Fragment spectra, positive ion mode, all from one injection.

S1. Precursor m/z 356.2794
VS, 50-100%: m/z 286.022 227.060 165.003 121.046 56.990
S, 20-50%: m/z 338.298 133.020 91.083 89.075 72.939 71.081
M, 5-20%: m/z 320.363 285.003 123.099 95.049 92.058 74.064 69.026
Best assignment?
Best ion formula, uncertain: C20H38NO4+. Much of the strong signal is not assigned to this ion. Retention 14.8 min.

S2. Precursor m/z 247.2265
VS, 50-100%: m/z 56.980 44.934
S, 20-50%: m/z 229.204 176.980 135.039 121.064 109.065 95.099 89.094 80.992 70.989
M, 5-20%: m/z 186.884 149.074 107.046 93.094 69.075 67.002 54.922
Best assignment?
No formula scored well. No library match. Retention 14.8 min.

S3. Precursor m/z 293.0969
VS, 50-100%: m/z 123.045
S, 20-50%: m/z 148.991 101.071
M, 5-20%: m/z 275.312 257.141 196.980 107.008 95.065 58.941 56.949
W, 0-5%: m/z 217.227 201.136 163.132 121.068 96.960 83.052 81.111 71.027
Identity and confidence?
The ion is C19H14FO2+. This scan alone may not settle the call. Retention 14.8 min.

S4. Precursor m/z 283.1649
VS, 50-100%: m/z 142.065 [C10H8N+]
S, 20-50%: m/z 88.111 [C5H14N+]
M, 5-20%: m/z 54.917
W, 0-5%: m/z 69.009 [C2HN2O+] 56.958
Identity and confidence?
Best ion formula, uncertain: C14H23N2O4+. This scan alone may not settle the call. Retention 14.8 min.
Structure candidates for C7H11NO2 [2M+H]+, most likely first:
1-morpholin-4-ylprop-2-en-1-one, C=CC(=O)N1CCOCC1, p=0.24
not listed, p=0.76

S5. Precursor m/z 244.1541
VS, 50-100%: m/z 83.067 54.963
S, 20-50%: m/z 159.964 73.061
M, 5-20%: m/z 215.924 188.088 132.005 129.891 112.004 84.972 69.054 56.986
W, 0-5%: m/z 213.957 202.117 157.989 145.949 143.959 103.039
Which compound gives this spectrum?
Best ion formula, uncertain: C12H22NO4+. This scan alone may not settle the call. Much of the strong signal is not assigned to this ion. Retention 14.8 min.

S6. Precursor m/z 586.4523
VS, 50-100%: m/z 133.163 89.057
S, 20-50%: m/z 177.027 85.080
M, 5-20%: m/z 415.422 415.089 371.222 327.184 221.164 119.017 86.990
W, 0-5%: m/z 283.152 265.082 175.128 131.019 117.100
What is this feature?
The ion is C29H64NO10+. This scan alone may not settle the call. Much of the strong signal is not assigned to this ion. Retention 14.8 min.

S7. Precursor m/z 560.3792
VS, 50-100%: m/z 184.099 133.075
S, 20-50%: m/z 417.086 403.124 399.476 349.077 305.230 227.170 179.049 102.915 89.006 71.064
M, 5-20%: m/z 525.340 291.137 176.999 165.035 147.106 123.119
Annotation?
Mass differences fit H2O + NH3 to 525.340. No formula scored well. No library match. Retention 14.8 min.

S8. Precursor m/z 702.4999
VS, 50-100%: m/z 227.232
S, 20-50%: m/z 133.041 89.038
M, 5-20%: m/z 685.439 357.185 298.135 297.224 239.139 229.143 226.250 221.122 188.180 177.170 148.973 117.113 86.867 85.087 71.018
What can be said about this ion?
No formula scored well. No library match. Retention 14.8 min.

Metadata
Source: Homo sapiens
Instrument: Orbitrap Eclipse
Preparation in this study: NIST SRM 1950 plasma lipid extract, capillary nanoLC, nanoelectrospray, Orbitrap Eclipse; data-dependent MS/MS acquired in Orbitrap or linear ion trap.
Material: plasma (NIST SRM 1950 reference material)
Method: MS/MS in quadrupole linear ion trap
Dataset: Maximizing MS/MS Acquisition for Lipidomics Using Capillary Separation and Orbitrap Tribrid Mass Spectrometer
